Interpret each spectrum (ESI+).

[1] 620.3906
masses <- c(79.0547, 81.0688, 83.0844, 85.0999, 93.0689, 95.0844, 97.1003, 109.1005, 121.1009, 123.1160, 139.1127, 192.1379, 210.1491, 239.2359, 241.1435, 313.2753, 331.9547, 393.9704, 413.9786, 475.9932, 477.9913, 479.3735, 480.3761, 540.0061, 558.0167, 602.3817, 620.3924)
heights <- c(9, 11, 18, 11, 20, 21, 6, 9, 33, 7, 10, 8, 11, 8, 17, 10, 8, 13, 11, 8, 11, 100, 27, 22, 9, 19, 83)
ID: Tentative formulas, best first: C31H59NO9P+ (66% of fragment height); C38H54NO6+ (66% of fragment height). Top candidate: [M+H]+ of C31H58NO9P. If C31H59NO9P+: main product ions: 602.3817 C31H57NO8P+, 479.3735 C29H51O5+, 241.1435 C13H21O4+, 239.2359 C16H31O+, 192.1379 C12H18NO+, 123.1160 C9H15+, 109.1005 C8H13+, 97.1003 C7H13+, 95.0844 C7H11+, 93.0689 C7H9+, 85.0999 C6H13+, 83.0844 C6H11+, 81.0688 C6H9+, 79.0547 C6H7+. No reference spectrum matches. It comes off at 896 s.

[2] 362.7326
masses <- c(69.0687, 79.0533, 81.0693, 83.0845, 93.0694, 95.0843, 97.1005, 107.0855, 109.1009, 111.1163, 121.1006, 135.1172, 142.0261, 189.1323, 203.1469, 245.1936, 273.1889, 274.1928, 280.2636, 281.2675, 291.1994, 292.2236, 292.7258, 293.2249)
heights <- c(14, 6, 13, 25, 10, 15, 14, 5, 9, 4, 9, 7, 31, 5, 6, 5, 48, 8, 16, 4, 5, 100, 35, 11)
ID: Low-mass fragments fit 109.1009 C8H13+, 97.1005 C7H13+, 95.0843 C7H11+, 93.0694 C7H9+, 83.0845 C6H11+, 81.0693 C6H9+, 79.0533 C6H7+, 69.0687 C5H9+. No formula scored well. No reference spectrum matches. It comes off at 896 s.

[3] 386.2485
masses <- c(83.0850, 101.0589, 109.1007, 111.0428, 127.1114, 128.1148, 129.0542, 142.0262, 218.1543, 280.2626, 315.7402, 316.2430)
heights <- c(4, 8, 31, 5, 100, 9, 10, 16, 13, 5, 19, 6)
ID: Low-mass fragments fit 129.0542 C6H9O3+, 127.1114 C8H15O+, 109.1007 C8H13+. No formula scored well. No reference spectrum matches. It comes off at 930 s.

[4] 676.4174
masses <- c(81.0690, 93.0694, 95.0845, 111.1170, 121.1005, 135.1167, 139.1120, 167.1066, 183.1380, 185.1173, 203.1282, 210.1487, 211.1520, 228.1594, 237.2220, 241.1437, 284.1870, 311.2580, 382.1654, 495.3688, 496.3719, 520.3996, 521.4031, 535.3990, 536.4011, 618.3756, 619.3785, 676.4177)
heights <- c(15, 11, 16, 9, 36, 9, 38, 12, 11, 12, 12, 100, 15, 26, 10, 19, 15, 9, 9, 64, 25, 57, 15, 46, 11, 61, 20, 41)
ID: Precursor loses C2H8NO4P to 535.3990. Low-mass fragments fit 167.1066 C10H15O2+, 139.1120 C9H15O+, 135.1167 C10H15+, 111.1170 C8H15+, 95.0845 C7H11+, 93.0694 C7H9+, 81.0690 C6H9+. No formula scored well. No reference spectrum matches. It comes off at 930 s.

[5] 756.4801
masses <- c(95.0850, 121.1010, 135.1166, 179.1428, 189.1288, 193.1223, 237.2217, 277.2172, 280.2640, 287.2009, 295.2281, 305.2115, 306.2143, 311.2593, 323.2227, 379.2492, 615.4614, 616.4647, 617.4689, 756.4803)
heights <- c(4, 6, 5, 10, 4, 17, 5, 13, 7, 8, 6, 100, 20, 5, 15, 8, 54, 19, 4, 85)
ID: Precursor loses C2H8NO4P to 615.4614. Low-mass fragments fit 135.1166 C10H15+. No formula scored well. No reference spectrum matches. It comes off at 931 s.

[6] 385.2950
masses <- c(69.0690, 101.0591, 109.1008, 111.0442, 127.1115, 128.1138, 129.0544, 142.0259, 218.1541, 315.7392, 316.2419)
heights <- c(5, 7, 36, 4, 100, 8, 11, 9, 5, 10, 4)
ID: Best ion formula, uncertain: C22H41O5+. (p = 0.63). It comes off at 931 s.
Peaks: 69.0690 = C5H9+ | 101.0591 = C5H9O2+ | 109.1008 = C8H13+ | 111.0442 = C6H7O2+ | 127.1115 = C8H15O+ | 129.0544 = C6H9O3+

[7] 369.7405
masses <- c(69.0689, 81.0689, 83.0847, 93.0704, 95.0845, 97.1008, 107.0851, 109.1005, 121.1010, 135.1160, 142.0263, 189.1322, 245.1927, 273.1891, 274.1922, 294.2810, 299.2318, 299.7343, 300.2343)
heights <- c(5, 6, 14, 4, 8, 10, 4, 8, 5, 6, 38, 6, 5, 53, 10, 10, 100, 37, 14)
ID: Low-mass fragments fit 135.1160 C10H15+, 109.1005 C8H13+, 97.1008 C7H13+, 95.0845 C7H11+, 83.0847 C6H11+, 81.0689 C6H9+, 69.0689 C5H9+. No formula scored well. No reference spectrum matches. It comes off at 932 s.

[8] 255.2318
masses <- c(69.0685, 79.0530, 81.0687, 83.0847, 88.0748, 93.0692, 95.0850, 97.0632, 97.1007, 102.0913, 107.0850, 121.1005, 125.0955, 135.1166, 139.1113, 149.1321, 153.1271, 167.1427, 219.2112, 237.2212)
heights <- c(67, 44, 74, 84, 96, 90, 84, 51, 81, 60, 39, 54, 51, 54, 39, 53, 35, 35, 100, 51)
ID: Likely formula C16H30O2 ([M+H]+, ion C16H31O2+). (p = 0.80). It comes off at 936 s.
Structure candidates for C16H30O2 [M+H]+, most likely first: 5-hexadecanolide, CCCCCCCCCCCC1CCCC(=O)O1 8% | 5-Dodecyldihydro-2(3H)-furanone, CCCCCCCCCCCCC1CCC(=O)O1 4% | 6-isopentyl-9-methyl-5-decenoic acid, CC(C)CCC(=CCCCC(=O)O)CCC(C)C 3% | none of these 85%
Peaks: 79.0530 = C6H7+ loss of C10H24O2 | 81.0687 = C6H9+ loss of C10H22O2 | 83.0847 = C6H11+ loss of C10H20O2 | 93.0692 = C7H9+ loss of C9H22O2 | 95.0850 = C7H11+ loss of C9H20O2 | 97.1007 = C7H13+ loss of C9H18O2 | 107.0850 = C8H11+ loss of C8H20O2 | 125.0955 = C8H13O+ loss of C8H18O | 135.1166 = C10H15+ loss of C6H16O2 | 139.1113 = C9H15O+ loss of C7H16O | 153.1271 = C10H17O+ loss of C6H14O | 167.1427 = C11H19O+ loss of C5H12O | 237.2212 = C16H29O+ loss of H2O

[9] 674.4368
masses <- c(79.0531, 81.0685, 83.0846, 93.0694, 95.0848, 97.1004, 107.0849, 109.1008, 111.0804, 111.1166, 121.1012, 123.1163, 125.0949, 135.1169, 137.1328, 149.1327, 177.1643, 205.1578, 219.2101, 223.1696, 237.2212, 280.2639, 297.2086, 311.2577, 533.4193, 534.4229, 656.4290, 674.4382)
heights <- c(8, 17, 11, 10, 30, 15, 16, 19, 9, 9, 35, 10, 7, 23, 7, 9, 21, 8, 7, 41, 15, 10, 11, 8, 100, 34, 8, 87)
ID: Tentatively the lipid PE 30:3;O (C35H64NO9P, [M+H]+). (p = 0.76). It comes off at 954 s.
Peaks: 79.0531 = C6H7+ | 81.0685 = C6H9+ | 83.0846 = C6H11+ | 93.0694 = C7H9+ | 95.0848 = C7H11+ | 97.1004 = C7H13+ | 107.0849 = C8H11+ | 109.1008 = C8H13+ | 111.0804 = C7H11O+ | 111.1166 = C8H15+ | 123.1163 = C9H15+ | 125.0949 = C8H13O+ | 135.1169 = C10H15+ | 137.1328 = C10H17+ | 149.1327 = C11H17+ | 205.1578 = C14H21O+ | 219.2101 = C16H27+ | 237.2212 = C16H29O+ | 297.2086 = C20H27NO+• | 311.2577 = C19H35O3+ | 533.4193 = C33H57O5+ loss of C2H8NO4P | 656.4290 = C35H63NO8P+ loss of H2O | 674.4382 = precursor

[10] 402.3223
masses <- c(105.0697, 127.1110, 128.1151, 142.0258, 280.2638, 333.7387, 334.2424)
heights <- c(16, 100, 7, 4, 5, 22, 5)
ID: Low-mass fragments fit 105.0697 C8H9+. Tentative formulas, best first: C22H44NO5+ (57% of fragment height). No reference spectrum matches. It comes off at 958 s.

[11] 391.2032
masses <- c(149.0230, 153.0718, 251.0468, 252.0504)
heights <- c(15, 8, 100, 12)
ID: Likely Isodecyl diphenyl phosphate, CC(C)CCCCCCCOP(=O)(Oc1ccccc1)Oc1ccccc1 (C22H31O4P, [M+H]+). Likely class: Organic phosphoric acids and derivatives. (p = 0.78). It comes off at 981 s.
Structure candidates for C22H31O4P [M+H]+, most likely first: Isodecyl diphenyl phosphate, CC(C)CCCCCCCOP(=O)(Oc1ccccc1)Oc1ccccc1 78% | 3,7-dimethyloctyl diphenyl phosphate, CC(C)CCCC(C)CCOP(=O)(Oc1ccccc1)Oc1ccccc1 5% | decyl diphenyl phosphate, CCCCCCCCCCOP(=O)(Oc1ccccc1)Oc1ccccc1 3% | none of these 14%
Peaks: 251.0468 = C12H12O4P+ (piece *OP(=O)(Oc1ccccc1)Oc1ccccc1)

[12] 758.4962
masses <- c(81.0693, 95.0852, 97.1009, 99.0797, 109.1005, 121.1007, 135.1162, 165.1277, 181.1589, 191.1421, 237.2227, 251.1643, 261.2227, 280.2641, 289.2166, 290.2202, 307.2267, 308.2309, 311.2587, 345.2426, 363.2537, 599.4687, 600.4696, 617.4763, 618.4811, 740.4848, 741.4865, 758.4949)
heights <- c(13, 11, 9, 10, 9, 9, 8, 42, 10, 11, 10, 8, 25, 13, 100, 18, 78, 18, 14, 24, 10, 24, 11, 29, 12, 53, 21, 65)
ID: Precursor loses H2O to 740.4848, C2H8NO4P to 617.4763. Low-mass fragments fit 135.1162 C10H15+, 109.1005 C8H13+, 97.1009 C7H13+, 95.0852 C7H11+, 81.0693 C6H9+. No formula scored well. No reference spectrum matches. It comes off at 999 s.

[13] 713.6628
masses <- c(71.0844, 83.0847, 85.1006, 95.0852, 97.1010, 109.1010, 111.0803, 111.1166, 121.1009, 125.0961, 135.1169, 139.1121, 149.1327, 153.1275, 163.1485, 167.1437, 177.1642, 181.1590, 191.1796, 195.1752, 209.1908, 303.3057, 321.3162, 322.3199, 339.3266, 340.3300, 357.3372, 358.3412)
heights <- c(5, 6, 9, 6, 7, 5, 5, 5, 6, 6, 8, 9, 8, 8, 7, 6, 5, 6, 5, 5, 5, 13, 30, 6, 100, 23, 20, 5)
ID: Best ion formula, uncertain: C44H89O6+. This ion alone may not settle the call. It comes off at 1019 s.

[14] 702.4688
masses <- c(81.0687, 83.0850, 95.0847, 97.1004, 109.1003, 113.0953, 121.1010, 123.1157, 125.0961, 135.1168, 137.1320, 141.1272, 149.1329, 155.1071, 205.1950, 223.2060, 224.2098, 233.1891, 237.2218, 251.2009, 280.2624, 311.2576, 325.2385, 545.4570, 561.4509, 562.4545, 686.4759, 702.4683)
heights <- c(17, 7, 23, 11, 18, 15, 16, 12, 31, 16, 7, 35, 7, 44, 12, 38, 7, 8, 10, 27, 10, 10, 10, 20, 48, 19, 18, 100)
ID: Probably PE 32:3;O, C37H68NO9P, as [M+H]+. (p = 0.76). It comes off at 1026 s.
Peaks: 81.0687 = C6H9+ | 83.0850 = C6H11+ | 95.0847 = C7H11+ | 97.1004 = C7H13+ | 109.1003 = C8H13+ | 113.0953 = C7H13O+ | 123.1157 = C9H15+ | 125.0961 = C8H13O+ | 135.1168 = C10H15+ | 137.1320 = C10H17+ | 141.1272 = C9H17O+ | 205.1950 = C15H25+ | 233.1891 = C16H25O+ | 280.2624 = C18H34NO+ | 311.2576 = C19H35O3+ | 325.2385 = C22H31NO+• | 561.4509 = C35H61O5+ loss of C2H8NO4P | 702.4683 = precursor

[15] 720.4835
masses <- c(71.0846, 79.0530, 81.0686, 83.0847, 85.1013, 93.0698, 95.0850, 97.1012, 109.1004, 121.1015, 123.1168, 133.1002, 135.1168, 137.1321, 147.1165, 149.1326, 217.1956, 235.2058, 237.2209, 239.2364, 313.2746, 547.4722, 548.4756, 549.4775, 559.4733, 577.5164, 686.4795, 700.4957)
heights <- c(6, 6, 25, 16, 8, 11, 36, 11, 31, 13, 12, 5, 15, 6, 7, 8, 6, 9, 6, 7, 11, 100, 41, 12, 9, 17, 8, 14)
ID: Low-mass fragments fit 149.1326 C11H17+, 147.1165 C11H15+, 137.1321 C10H17+, 135.1168 C10H15+, 133.1002 C10H13+, 123.1168 C9H15+, 109.1004 C8H13+, 97.1012 C7H13+, 95.0850 C7H11+, 93.0698 C7H9+, 85.1013 C6H13+, 83.0847 C6H11+, 71.0846 C5H11+. No formula scored well. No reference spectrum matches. It comes off at 1038 s.

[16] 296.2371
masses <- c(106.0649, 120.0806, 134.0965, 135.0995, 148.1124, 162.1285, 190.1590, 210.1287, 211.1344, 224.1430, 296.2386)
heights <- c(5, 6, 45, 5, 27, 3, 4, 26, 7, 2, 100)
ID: Low-mass fragments fit 134.0965 C9H12N+, 120.0806 C8H10N+, 106.0649 C7H8N+. No formula scored well. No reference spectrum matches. It comes off at 1050 s.

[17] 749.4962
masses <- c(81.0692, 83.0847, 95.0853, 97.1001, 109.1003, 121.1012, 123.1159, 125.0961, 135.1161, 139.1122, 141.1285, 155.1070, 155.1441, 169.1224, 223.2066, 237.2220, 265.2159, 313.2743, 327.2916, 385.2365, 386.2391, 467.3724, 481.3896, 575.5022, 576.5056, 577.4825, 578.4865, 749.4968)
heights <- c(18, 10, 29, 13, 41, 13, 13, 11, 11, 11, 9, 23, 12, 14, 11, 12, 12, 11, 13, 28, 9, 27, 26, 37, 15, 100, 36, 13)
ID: Low-mass fragments fit 169.1224 C10H17O2+, 135.1161 C10H15+, 125.0961 C8H13O+, 123.1159 C9H15+, 109.1003 C8H13+, 97.1001 C7H13+, 95.0853 C7H11+, 83.0847 C6H11+, 81.0692 C6H9+. No formula scored well. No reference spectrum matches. It comes off at 1057 s.

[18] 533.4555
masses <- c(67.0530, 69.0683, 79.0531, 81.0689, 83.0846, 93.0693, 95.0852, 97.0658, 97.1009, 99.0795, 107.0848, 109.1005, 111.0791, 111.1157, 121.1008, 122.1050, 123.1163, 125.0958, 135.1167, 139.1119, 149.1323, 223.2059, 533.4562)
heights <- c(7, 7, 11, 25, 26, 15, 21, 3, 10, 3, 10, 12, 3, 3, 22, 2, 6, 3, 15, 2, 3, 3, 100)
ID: Best ion formula, uncertain: C34H61O4+. It comes off at 1058 s.
Peaks: 67.0530 = C5H7+ | 79.0531 = C6H7+ | 81.0689 = C6H9+ | 83.0846 = C6H11+ | 93.0693 = C7H9+ | 95.0852 = C7H11+ | 97.1009 = C7H13+ | 99.0795 = C6H11O+ | 107.0848 = C8H11+ | 109.1005 = C8H13+ | 111.0791 = C7H11O+ | 111.1157 = C8H15+ | 123.1163 = C9H15+ | 125.0958 = C8H13O+ | 135.1167 = C10H15+ | 139.1119 = C9H15O+ | 149.1323 = C11H17+ | 533.4562 = precursor

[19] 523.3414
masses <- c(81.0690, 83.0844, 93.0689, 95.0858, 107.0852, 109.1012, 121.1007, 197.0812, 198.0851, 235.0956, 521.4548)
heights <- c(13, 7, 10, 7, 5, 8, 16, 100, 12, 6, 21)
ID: Low-mass fragments fit 109.1012 C8H13+, 107.0852 C8H11+, 95.0858 C7H11+, 93.0689 C7H9+, 83.0844 C6H11+, 81.0690 C6H9+. No formula scored well. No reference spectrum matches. It comes off at 1075 s.

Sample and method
Organism: Pseudoalteromonas
Acquired on: impact II
Preparation in this study: Ethyl acetate extraction of cultures (solid phase extraction C18 for Burkholderia); reverse phase C18 LC-MS on a Bruker impact II, positive electrospray; sulfadimethoxine internal standard.
Material: bacterial culture from coral isolate
Extract: dried (lyophilized) material
Tags: microbeMAAST, Burkholderia, Virbrio
